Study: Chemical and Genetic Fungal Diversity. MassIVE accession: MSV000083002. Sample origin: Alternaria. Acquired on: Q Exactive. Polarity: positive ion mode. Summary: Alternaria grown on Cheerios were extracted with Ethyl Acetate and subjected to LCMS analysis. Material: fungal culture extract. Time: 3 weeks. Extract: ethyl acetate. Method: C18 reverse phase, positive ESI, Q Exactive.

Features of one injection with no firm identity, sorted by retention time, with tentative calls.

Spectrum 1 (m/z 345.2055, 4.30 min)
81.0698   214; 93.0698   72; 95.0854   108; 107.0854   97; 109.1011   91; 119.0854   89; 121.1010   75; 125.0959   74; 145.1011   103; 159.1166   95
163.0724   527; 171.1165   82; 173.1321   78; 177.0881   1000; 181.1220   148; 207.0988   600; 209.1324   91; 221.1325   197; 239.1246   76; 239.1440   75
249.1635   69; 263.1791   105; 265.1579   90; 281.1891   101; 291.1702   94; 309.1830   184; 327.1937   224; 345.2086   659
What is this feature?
Losses from the precursor: CH2O2 + H2O to 281.1891. Small ions: 173.1321 C13H17+, 171.1165 C13H15+, 159.1166 C12H15+, 145.1011 C11H13+, 125.0959 C8H13O+, 121.1010 C9H13+, 119.0854 C9H11+, 109.1011 C8H13+, 107.0854 C8H11+, 95.0854 C7H11+, 93.0698 C7H9+, 81.0698 C6H9+.

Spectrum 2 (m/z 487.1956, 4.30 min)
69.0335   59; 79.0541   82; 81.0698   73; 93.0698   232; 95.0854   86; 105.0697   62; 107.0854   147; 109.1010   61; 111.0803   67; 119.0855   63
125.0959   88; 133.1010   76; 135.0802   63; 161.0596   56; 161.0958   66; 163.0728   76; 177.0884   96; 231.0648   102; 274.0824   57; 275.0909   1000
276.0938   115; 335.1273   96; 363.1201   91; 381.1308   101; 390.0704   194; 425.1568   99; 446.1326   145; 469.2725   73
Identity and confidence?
Ion formula probably C26H31O9+.
Peaks:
69.0335 = C4H5O+
79.0541 = C6H7+
81.0698 = C6H9+
93.0698 = C7H9+
95.0854 = C7H11+
105.0697 = C8H9+
107.0854 = C8H11+
109.1010 = C8H13+
111.0803 = C7H11O+
119.0855 = C9H11+
125.0959 = C8H13O+
133.1010 = C10H13+
135.0802 = C9H11O+
161.0596 = C10H9O2+
161.0958 = C11H13O+
231.0648 = C13H11O4+
275.0909 = C15H15O5+
335.1273 = C21H19O4+

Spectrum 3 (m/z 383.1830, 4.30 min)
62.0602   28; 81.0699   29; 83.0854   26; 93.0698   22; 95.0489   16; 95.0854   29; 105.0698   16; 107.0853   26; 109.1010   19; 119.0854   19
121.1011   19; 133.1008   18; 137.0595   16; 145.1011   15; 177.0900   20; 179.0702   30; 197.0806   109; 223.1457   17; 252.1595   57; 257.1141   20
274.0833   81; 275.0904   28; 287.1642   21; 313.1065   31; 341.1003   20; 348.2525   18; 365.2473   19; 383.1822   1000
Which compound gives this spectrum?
Ion formula probably C21H28NaO5+.
Peaks:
81.0699 = C6H9+
83.0854 = C6H11+
93.0698 = C7H9+
95.0489 = C6H7O+
95.0854 = C7H11+
105.0698 = C8H9+
107.0853 = C8H11+
109.1010 = C8H13+
119.0854 = C9H11+
121.1011 = C9H13+
133.1008 = C10H13+
137.0595 = C8H9O2+
145.1011 = C11H13+
177.0900 = C11H13O2+
179.0702 = C10H11O3+
197.0806 = C10H13O4+
257.1141 = C14H18NaO3+
275.0904 = C15H15O5+
287.1642 = C18H23O3+ (loss of C3H5NaO2)
383.1822 = C21H28NaO5+ (precursor)
Possible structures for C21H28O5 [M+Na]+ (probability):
Aldosterone, CC12CCC(=O)C=C1CCC1C2C(O)CC2(C=O)C(C(=O)CO)CCC12 (0.13)
other (0.87)

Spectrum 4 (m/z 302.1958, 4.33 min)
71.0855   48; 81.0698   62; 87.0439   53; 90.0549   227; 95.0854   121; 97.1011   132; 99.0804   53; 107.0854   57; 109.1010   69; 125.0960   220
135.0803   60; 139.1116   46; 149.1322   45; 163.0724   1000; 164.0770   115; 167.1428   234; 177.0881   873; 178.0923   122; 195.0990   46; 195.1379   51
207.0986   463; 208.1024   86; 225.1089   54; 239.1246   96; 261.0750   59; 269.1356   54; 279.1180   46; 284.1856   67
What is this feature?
Composition C15H28NO5+; not identified further. A better scan would help confirm this. Much of the strong signal is not assigned to this ion.

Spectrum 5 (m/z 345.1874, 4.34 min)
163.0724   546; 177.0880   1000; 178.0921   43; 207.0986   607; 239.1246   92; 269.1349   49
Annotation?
Ion formula probably C13H25N6O5+. Another ion of the same compound would help confirm this.
Peaks:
163.0724 = C6H7N6+
177.0880 = C7H9N6+
239.1246 = C9H15N6O2+
269.1349 = C10H17N6O3+ (loss of C3H8O2)

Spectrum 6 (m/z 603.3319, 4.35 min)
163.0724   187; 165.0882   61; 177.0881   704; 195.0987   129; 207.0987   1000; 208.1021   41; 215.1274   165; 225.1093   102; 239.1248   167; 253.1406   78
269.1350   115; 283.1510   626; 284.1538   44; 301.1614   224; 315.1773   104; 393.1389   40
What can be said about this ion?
Formula candidates: C28H52NaO12+ 0.15.

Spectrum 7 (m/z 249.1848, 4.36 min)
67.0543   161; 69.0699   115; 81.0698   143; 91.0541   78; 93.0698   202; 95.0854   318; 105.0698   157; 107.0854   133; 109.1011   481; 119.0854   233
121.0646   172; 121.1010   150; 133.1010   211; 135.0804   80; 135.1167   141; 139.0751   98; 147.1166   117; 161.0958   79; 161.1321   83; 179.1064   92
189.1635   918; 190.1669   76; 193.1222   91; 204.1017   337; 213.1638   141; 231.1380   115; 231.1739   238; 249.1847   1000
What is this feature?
Ion C16H25O2+, likely [M+H]+ of C16H24O2; structure open.
Peaks:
67.0543 = C5H7+
69.0699 = C5H9+
81.0698 = C6H9+
91.0541 = C7H7+
93.0698 = C7H9+
95.0854 = C7H11+
105.0698 = C8H9+
107.0854 = C8H11+
109.1011 = C8H13+
119.0854 = C9H11+
121.0646 = C8H9O+
121.1010 = C9H13+
133.1010 = C10H13+
135.0804 = C9H11O+
135.1167 = C10H15+
139.0751 = C8H11O2+
147.1166 = C11H15+
161.0958 = C11H13O+ (loss of C5H12O)
161.1321 = C12H17+ (loss of C4H8O2)
179.1064 = C11H15O2+ (loss of C5H10)
189.1635 = C14H21+ (loss of C2H4O2)
193.1222 = C12H17O2+ (loss of C4H8)
213.1638 = C16H21+ (loss of 2 H2O)
231.1739 = C16H23O+ (loss of H2O)
249.1847 = C16H25O2+ (precursor)

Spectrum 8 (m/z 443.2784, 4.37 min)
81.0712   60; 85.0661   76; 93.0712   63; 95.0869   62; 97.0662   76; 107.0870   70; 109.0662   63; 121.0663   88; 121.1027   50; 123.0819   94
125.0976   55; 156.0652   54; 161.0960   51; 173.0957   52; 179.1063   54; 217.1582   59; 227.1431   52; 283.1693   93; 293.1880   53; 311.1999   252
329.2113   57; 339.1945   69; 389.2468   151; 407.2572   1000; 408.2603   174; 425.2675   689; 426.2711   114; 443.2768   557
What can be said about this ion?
Ion C27H39O5+, likely [M+H]+ of C27H38O5; structure open.
Peaks:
161.0960 = C11H13O+
173.0957 = C12H13O+
179.1063 = C11H15O2+
217.1582 = C15H21O+
227.1431 = C16H19O+
283.1693 = C19H23O2+
311.1999 = C21H27O2+
329.2113 = C21H29O3+
339.1945 = C22H27O3+
389.2468 = C27H33O2+ (loss of 3 H2O)
407.2572 = C27H35O3+ (loss of 2 H2O)
425.2675 = C27H37O4+ (loss of H2O)
443.2768 = C27H39O5+ (precursor)
Possible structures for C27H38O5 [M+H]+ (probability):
CC1CCC2(OC1)OC1CC3C4CC=C5CC(=O)CCC5(C)C4CC(=O)C3(C)C1(O)C2C (0.14)
other (0.86)

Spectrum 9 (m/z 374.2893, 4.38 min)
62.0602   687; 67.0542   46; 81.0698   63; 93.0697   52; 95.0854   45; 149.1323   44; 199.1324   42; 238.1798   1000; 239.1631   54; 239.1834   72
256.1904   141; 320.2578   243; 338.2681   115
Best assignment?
Ion C20H40NO5+, likely [M+H]+ of C20H39NO5; structure open. Class: Organonitrogen compounds.
Peaks:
62.0602 = C2H8NO+
67.0542 = C5H7+
81.0698 = C6H9+
93.0697 = C7H9+
95.0854 = C7H11+
149.1323 = C11H17+
199.1324 = C11H19O3+
256.1904 = C14H26NO3+
320.2578 = C20H34NO2+ (loss of 3 H2O)
338.2681 = C20H36NO3+ (loss of 2 H2O)

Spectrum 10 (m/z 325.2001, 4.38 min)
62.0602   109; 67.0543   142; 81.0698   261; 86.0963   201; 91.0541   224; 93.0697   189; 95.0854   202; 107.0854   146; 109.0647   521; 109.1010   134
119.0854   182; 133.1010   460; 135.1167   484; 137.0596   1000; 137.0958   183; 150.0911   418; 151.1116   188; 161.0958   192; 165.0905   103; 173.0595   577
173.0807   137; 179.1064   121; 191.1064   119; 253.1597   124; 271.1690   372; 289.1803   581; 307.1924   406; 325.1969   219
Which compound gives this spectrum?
Losses from the precursor: 2 H2O to 289.1803, 3 H2O to 271.1690. Small ions: 173.0807 C8H13O4+, 151.1116 C10H15O+, 150.0911 C9H12NO+, 137.0958 C9H13O+, 135.1167 C10H15+, 133.1010 C10H13+, 119.0854 C9H11+, 109.1010 C8H13+, 109.0647 C7H9O+, 107.0854 C8H11+, 95.0854 C7H11+, 93.0697 C7H9+, 91.0541 C7H7+, 86.0963 C5H12N+, 81.0698 C6H9+, 67.0543 C5H7+, 62.0602 C2H8NO+. Possible markers: 91.0541 (benzyl or tropylium), 86.0963 (leucine or isoleucine immonium).

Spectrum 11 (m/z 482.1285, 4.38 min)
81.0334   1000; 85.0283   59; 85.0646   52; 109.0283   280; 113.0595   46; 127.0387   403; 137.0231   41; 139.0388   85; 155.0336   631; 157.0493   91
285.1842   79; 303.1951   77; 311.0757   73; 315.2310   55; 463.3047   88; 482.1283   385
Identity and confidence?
Ion formula probably C21H24NO12+.
Peaks:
81.0334 = C5H5O+
85.0283 = C4H5O2+
85.0646 = C5H9O+
109.0283 = C6H5O2+
113.0595 = C6H9O2+
127.0387 = C6H7O3+
137.0231 = C7H5O3+
139.0388 = C7H7O3+
155.0336 = C7H7O4+
157.0493 = C7H9O4+
311.0757 = C14H15O8+
482.1283 = C21H24NO12+ (precursor)
Possible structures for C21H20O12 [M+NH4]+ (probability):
O=C(OC1CC(O)(C(=O)O)CC(OC(=O)c2ccc(O)c(O)c2)C1O)c1ccc(O)c(O)c1 (0.10)
O=C(OC1CC(O)(C(=O)O)CC(O)C1OC(=O)c1ccc(O)c(O)c1)c1ccc(O)c(O)c1 (0.06)
other (0.84)

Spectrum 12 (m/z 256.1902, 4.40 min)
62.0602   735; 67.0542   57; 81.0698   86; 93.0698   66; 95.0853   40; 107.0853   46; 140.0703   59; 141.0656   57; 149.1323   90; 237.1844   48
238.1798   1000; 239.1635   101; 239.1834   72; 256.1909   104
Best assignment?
Tentatively the lipid NAE 12:2;O (C14H25NO3, [M+H]+).
Peaks:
62.0602 = C2H8NO+
67.0542 = C5H7+
81.0698 = C6H9+
93.0698 = C7H9+
95.0853 = C7H11+
107.0853 = C8H11+
140.0703 = C7H10NO2+
149.1323 = C11H17+
238.1798 = C14H24NO2+ (loss of H2O)
239.1635 = C14H23O3+ (loss of NH3)
256.1909 = C14H26NO3+ (precursor)

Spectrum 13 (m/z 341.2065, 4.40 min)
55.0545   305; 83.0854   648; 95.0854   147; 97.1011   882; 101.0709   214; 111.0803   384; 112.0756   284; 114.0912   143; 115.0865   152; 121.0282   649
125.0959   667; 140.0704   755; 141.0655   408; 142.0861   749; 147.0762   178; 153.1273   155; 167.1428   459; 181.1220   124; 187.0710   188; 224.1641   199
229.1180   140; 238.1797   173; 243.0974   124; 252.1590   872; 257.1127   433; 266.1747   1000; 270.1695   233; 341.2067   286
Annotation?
Ion formula probably C17H29N2O5+. Another ion of the same compound would help confirm this.
Peaks:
55.0545 = C4H7+
83.0854 = C6H11+
95.0854 = C7H11+
97.1011 = C7H13+
101.0709 = C4H9N2O+
111.0803 = C7H11O+
112.0756 = C6H10NO+
114.0912 = C6H12NO+
115.0865 = C5H11N2O+
121.0282 = C7H5O2+
125.0959 = C8H13O+
140.0704 = C7H10NO2+
141.0655 = C6H9N2O2+
142.0861 = C7H12NO2+
147.0762 = C5H11N2O3+
153.1273 = C10H17O+
167.1428 = C11H19O+
181.1220 = C11H17O2+
187.0710 = C7H11N2O4+
224.1641 = C13H22NO2+
229.1180 = C10H17N2O4+
238.1797 = C14H24NO2+
243.0974 = C10H15N2O5+ (loss of C7H14)
252.1590 = C14H22NO3+ (loss of C3H7NO2)
257.1127 = C11H17N2O5+ (loss of C6H12)
266.1747 = C15H24NO3+ (loss of C2H5NO2)
270.1695 = C14H24NO4+ (loss of C3H5NO)
341.2067 = C17H29N2O5+ (precursor)

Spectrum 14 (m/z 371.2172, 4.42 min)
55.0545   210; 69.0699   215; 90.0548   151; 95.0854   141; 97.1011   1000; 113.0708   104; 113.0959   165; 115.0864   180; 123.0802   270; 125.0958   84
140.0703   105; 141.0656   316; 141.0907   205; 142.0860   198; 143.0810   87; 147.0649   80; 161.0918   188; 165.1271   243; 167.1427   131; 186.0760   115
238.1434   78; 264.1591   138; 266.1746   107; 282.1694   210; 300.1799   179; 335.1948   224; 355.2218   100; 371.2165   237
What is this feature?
Formula candidates: C18H31N2O6+ 0.69. Top candidate: [M+H]+ of C18H30N2O6. Assuming C18H31N2O6+: peaks explained: 300.1799 C15H26NO5+, 282.1694 C15H24NO4+, 266.1746 C15H24NO3+, 264.1591 C15H22NO3+, 238.1434 C13H20NO3+, 186.0760 C8H12NO4+, 167.1427 C11H19O+, 165.1271 C11H17O+, 161.0918 C6H13N2O3+, 147.0649 C6H11O4+, 143.0810 C6H11N2O2+, 142.0860 C7H12NO2+, 141.0907 C8H13O2+, 141.0656 C6H9N2O2+, 140.0703 C7H10NO2+, 125.0958 C8H13O+, 123.0802 C8H11O+, 115.0864 C5H11N2O+, 113.0959 C7H13O+, 113.0708 C5H9N2O+, 97.1011 C7H13+, 95.0854 C7H11+, 90.0548 C3H8NO2+, 69.0699 C5H9+, 55.0545 C4H7+.

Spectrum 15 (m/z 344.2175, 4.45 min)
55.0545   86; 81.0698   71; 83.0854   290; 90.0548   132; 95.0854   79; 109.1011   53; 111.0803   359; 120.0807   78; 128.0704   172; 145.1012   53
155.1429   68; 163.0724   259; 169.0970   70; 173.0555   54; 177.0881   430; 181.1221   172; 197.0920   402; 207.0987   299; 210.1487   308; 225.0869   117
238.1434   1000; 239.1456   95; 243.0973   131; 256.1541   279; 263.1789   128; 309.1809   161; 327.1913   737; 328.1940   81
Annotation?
Ion C16H30N3O5+, likely [M+NH4]+ of C16H26N2O5; structure open.
Peaks:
55.0545 = C4H7+
81.0698 = C6H9+
83.0854 = C6H11+
90.0548 = C3H8NO2+
95.0854 = C7H11+
109.1011 = C8H13+
111.0803 = C7H11O+
120.0807 = C8H10N+
128.0704 = C6H10NO2+
145.1012 = C11H13+
155.1429 = C10H19O+
169.0970 = C8H13N2O2+
173.0555 = C6H9N2O4+
181.1221 = C11H17O2+
197.0920 = C9H13N2O3+
210.1487 = C12H20NO2+
238.1434 = C13H20NO3+
243.0973 = C10H15N2O5+
256.1541 = C13H22NO4+ (loss of C3H8N2O)
309.1809 = C16H25N2O4+ (loss of H2O + NH3)
327.1913 = C16H27N2O5+ (loss of NH3)

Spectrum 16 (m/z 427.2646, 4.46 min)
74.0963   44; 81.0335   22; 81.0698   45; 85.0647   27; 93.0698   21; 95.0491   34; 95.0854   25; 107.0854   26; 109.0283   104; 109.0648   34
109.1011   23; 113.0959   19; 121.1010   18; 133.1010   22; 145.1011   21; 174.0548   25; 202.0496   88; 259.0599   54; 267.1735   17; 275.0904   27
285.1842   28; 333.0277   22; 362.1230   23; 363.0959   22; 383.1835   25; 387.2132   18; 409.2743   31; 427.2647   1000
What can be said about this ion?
Small ions: 145.1011 C11H13+, 133.1010 C10H13+, 121.1010 C9H13+, 113.0959 C7H13O+, 109.1011 C8H13+, 109.0648 C7H9O+, 109.0283 C6H5O2+, 107.0854 C8H11+, 95.0854 C7H11+, 95.0491 C6H7O+, 93.0698 C7H9+, 85.0647 C5H9O+, 81.0698 C6H9+, 81.0335 C5H5O+, 74.0963 C4H12N+.

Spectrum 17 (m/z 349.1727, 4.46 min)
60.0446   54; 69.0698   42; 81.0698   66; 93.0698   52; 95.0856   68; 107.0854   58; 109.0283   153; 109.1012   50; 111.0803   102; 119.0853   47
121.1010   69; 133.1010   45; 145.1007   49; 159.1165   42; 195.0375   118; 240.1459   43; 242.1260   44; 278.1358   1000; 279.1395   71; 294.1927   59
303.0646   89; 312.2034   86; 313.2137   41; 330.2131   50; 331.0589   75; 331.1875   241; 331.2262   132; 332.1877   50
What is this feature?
Small ions: 121.1010 C9H13+, 111.0803 C7H11O+, 109.1012 C8H13+, 109.0283 C6H5O2+, 107.0854 C8H11+, 95.0856 C7H11+, 93.0698 C7H9+, 81.0698 C6H9+, 60.0446 C2H6NO+.

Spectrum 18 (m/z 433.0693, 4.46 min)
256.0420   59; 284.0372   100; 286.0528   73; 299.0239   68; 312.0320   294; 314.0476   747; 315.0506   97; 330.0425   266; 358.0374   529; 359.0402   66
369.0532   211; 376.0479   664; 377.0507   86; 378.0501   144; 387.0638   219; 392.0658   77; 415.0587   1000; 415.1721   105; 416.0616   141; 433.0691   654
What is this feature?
Reads as iron adduct ion (FeC18H21N2O7+).

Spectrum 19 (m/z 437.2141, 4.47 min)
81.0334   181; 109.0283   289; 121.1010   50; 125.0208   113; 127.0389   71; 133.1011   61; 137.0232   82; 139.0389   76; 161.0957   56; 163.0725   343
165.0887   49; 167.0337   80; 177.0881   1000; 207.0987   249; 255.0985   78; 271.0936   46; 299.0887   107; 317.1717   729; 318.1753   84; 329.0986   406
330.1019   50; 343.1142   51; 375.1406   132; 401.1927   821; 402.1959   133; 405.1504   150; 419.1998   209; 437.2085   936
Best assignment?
Formula candidates: C21H34NaO8+ 0.62. Top candidate: [M+Na]+ of C21H34O8. Assuming C21H34NaO8+: fragment formulas: 317.1717 C17H26NaO4+, 207.0987 C10H16NaO3+, 177.0881 C9H14NaO2+, 167.0337 C8H7O4+, 165.0887 C8H14NaO2+, 163.0725 C8H12NaO2+, 161.0957 C11H13O+, 139.0389 C7H7O3+, 137.0232 C7H5O3+, 133.1011 C10H13+, 127.0389 C6H7O3+, 125.0208 C4H6NaO3+, 121.1010 C9H13+, 109.0283 C6H5O2+, 81.0334 C5H5O+. Losses from the precursor: 2 H2O to 401.1927.
